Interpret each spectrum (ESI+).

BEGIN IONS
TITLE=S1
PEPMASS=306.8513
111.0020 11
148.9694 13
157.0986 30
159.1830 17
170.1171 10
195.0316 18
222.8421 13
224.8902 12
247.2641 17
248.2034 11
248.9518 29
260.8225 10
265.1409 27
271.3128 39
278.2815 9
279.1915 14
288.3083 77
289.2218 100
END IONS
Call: Reads as inorganic or metal-containing ion. This scan alone may not settle the call. (p = 0.78). tR 102 s.

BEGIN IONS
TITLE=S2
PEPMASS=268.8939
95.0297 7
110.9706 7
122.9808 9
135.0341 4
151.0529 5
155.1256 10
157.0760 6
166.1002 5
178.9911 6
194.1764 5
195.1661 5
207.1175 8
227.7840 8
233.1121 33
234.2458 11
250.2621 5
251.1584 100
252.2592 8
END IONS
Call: Reads as inorganic or metal-containing ion. This scan alone may not settle the call. (p = 0.67). tR 103 s.

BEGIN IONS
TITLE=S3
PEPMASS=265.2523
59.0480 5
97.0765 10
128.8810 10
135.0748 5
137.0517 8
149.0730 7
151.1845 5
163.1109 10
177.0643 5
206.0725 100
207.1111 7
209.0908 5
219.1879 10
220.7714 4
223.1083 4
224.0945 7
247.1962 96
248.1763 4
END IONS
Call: Composition C18H33O+; not identified further. This scan alone may not settle the call. Some main peaks are unassigned, so the spectrum may be mixed. tR 108 s.

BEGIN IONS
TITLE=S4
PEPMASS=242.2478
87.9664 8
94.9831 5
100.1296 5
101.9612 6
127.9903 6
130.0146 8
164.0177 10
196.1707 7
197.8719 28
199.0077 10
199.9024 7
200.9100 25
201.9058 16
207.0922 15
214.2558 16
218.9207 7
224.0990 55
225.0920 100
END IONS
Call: Ion formula probably C15H32NO+. This scan alone may not settle the call. Some main peaks are unassigned, so the spectrum may be mixed. tR 111 s.

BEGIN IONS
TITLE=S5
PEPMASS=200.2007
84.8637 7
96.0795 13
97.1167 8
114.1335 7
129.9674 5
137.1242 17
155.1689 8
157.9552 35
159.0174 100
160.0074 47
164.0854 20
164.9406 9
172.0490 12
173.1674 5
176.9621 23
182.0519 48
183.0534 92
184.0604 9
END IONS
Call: Ion formula probably C12H26NO+. Some main peaks are unassigned, so the spectrum may be mixed. tR 112 s.

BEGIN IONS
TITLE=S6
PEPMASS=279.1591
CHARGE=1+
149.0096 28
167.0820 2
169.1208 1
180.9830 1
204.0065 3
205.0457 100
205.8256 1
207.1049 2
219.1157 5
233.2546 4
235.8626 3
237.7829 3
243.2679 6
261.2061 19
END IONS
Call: Ion formula probably C16H23O4+. This scan alone may not settle the call. Some main peaks are unassigned, so the spectrum may be mixed. tR 127 s.

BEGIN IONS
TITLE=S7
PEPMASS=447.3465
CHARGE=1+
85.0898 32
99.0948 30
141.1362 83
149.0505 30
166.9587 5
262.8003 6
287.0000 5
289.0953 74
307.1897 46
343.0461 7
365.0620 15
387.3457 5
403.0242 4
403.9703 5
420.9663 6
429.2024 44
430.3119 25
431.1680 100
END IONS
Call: Ion formula probably C28H47O4+. This scan alone may not settle the call. Some main peaks are unassigned, so the spectrum may be mixed. tR 132 s.

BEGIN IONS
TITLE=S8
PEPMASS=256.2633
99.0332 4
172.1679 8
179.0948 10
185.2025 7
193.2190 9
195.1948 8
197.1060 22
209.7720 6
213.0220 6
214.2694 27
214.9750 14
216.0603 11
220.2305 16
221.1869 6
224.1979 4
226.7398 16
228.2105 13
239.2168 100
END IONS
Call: Ion formula probably C16H34NO+. This scan alone may not settle the call. Some main peaks are unassigned, so the spectrum may be mixed. tR 134 s.

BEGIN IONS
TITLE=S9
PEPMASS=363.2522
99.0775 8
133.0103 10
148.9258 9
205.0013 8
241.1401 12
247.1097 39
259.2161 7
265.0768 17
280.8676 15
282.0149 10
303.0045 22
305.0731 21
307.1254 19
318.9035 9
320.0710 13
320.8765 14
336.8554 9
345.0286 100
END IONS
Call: Ion formula probably C22H35O4+. This scan alone may not settle the call. Some main peaks are unassigned, so the spectrum may be mixed. tR 138 s.

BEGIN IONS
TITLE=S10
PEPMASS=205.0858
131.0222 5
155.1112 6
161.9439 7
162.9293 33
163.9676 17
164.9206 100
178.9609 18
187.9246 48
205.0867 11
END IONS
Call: Reads as inorganic or metal-containing ion. (p = 0.80). tR 145 s.

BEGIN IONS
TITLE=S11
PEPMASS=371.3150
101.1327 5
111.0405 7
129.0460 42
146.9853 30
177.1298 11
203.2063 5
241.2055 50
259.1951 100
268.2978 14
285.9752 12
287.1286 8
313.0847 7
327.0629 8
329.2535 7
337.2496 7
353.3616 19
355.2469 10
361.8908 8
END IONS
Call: Ion formula probably C22H43O4+. This scan alone may not settle the call. Some main peaks are unassigned, so the spectrum may be mixed. tR 149 s.

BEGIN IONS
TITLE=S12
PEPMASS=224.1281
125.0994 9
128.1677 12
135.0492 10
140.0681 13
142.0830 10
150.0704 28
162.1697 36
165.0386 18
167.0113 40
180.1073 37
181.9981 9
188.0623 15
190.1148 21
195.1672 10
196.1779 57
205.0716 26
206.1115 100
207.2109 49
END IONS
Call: Ion formula probably C12H18NO3+. This scan alone may not settle the call. Some main peaks are unassigned, so the spectrum may be mixed. tR 163 s.

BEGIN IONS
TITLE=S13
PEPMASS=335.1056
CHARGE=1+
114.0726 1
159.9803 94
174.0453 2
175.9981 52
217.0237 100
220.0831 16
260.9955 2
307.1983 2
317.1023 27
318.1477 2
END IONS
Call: Ion formula probably C16H19N2O4S+. This scan alone may not settle the call. (p = 0.69). tR 167 s.

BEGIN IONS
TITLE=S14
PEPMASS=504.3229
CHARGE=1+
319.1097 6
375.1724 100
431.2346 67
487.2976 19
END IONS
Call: Ion formula probably C29H47NO4P+. (p = 0.59). tR 167 s.
Annotated peaks: 319.1097 C17H20O4P+; 375.1724 C21H28O4P+; 431.2346 C25H36O4P+ (loss of C4H11N); 487.2976 C29H44O4P+ (loss of NH3)
Chance of each structure for C29H43O4P [M+NH4]+: 0.47 CC(C)(C)c1cc2c(c(C(C)(C)C)c1)OP(=O)(O)Oc1c(cc(C(C)(C)C)cc1C(C)(C)C)C2; 0.53 other

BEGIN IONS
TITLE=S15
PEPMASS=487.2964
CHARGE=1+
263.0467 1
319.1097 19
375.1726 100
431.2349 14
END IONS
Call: [M+H]+ of C29H43O4P; best candidate, uncertain: CC(C)(C)c1cc2c(c(C(C)(C)C)c1)OP(=O)(O)Oc1c(cc(C(C)(C)C)cc1C(C)(C)C)C2. Likely class: Organic phosphoric acids and derivatives. (p = 0.54). tR 168 s.
Annotated peaks: 319.1097 C17H20O4P+; 375.1726 C21H28O4P+; 431.2349 C25H36O4P+ (loss of C4H8)
Chance of each structure for C29H43O4P [M+H]+: 0.54 CC(C)(C)c1cc2c(c(C(C)(C)C)c1)OP(=O)(O)Oc1c(cc(C(C)(C)C)cc1C(C)(C)C)C2; 0.04 CC(C)(C)c1ccc2c(C(C)(C)C)c1Cc1c(C(C)(C)C)ccc(c1C(C)(C)C)OP(=O)(O)O2; 0.04 COP1(=O)Oc2c(cc(C(C)(C)C)cc2C(C)(C)C)-c2cc(C(C)(C)C)cc(C(C)(C)C)c2O1; 0.04 CC(C)(C)c1cc2c(c(C(C)(C)C)c1)Cc1c(cc(C(C)(C)C)cc1C(C)(C)C)OP(=O)(O)O2; 0.34 other

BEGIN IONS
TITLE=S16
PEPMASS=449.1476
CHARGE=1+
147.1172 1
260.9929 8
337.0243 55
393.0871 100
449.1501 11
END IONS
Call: Ion formula probably C19H31O8P2+. This scan alone may not settle the call. (p = 0.71). tR 173 s.
Annotated peaks: 260.9929 C5H11O8P2+; 337.0243 C11H15O8P2+; 393.0871 C15H23O8P2+ (loss of C4H8); 449.1501 C19H31O8P2+ precursor
Chance of each structure for C19H30O8P2 [M+H]+: 0.32 CC(C)(C)c1ccc(OP2(=O)OCC3(COP(=O)(O)OC3)CO2)c(C(C)(C)C)c1; 0.68 other

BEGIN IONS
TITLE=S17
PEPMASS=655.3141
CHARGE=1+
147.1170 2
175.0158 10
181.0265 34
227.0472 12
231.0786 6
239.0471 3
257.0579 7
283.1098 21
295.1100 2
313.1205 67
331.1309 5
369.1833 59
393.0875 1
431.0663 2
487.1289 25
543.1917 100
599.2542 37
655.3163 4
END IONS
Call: Neutral losses: C4H8 to 599.2542. Tentative formulas, best first: C40H44N2NaO5+ (score 0.24, explains 98%). tR 173 s.

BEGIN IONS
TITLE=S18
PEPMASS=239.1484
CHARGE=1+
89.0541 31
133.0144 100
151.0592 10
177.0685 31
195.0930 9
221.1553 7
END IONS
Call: Composition C10H23O6+; not identified further. This scan alone may not settle the call. Some main peaks are unassigned, so the spectrum may be mixed. tR 177 s.

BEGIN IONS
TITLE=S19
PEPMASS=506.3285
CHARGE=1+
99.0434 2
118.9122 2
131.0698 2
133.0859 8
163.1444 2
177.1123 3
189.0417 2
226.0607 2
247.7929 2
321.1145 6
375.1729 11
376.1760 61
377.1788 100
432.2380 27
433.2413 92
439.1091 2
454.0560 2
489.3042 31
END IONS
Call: Neutral losses: NH3 to 489.3042. By mass alone: 133.0859 C6H13O3+. tR 179 s.

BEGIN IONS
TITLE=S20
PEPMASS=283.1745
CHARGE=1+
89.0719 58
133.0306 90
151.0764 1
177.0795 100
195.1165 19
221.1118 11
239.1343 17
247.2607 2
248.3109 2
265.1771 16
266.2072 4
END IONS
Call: Composition C12H27O7+; not identified further. This scan alone may not settle the call. Some main peaks are unassigned, so the spectrum may be mixed. tR 185 s.

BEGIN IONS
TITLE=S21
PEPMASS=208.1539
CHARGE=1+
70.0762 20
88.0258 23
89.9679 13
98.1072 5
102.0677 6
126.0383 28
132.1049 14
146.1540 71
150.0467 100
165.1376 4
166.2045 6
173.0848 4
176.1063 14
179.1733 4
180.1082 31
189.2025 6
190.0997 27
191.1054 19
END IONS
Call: Ion formula probably C9H22NO4+. This scan alone may not settle the call. Some main peaks are unassigned, so the spectrum may be mixed. tR 186 s.

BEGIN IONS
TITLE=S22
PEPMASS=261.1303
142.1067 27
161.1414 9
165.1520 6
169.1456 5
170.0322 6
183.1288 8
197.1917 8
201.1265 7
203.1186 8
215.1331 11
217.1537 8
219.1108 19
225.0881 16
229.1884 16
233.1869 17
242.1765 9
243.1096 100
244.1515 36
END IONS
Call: Composition C10H22NaO6+; not identified further. Another ion of the same compound would help confirm this. Some main peaks are unassigned, so the spectrum may be mixed. tR 193 s.

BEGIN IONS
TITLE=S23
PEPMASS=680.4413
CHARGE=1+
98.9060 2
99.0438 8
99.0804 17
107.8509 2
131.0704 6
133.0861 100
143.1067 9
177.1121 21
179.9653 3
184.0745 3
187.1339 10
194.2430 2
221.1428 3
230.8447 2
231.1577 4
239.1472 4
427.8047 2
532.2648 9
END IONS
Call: Ion formula probably C30H66NO15+. (p = 0.65). tR 195 s.
Annotated peaks: 99.0438 C5H7O2+; 99.0804 C6H11O+; 131.0704 C6H11O3+; 133.0861 C6H13O3+; 143.1067 C8H15O2+; 177.1121 C8H17O4+; 187.1339 C10H19O3+
Chance of each structure for C30H62O15 [M+NH4]+: 0.30 OCCOCCOCCOCCOCCOCCOCCCCOCCOCCOCCOCCOCCOCCOCCO; 0.70 other

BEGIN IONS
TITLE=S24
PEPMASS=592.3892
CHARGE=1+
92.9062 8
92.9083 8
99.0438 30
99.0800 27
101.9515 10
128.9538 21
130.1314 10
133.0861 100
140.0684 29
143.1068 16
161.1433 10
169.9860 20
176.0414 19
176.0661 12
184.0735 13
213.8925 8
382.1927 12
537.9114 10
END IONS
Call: By mass alone: 143.1068 C8H15O2+, 133.0861 C6H13O3+. tR 196 s.

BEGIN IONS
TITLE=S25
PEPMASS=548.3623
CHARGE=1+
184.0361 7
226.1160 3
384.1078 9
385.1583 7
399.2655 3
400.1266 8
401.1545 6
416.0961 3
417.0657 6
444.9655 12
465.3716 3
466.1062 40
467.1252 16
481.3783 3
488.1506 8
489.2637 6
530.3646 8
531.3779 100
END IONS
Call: Ion formula probably C24H54NO12+. This scan alone may not settle the call. Some main peaks are unassigned, so the spectrum may be mixed. tR 198 s.

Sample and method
Organism or sample type: Homo sapiens
Instrument: LTQ Orbitrap Velos
This injection: treatment: MERS-CoV delta4b mutant infection; method: lipidomics, positive mode; time: 3 hours; material: Calu-3 2B4 cells
Project: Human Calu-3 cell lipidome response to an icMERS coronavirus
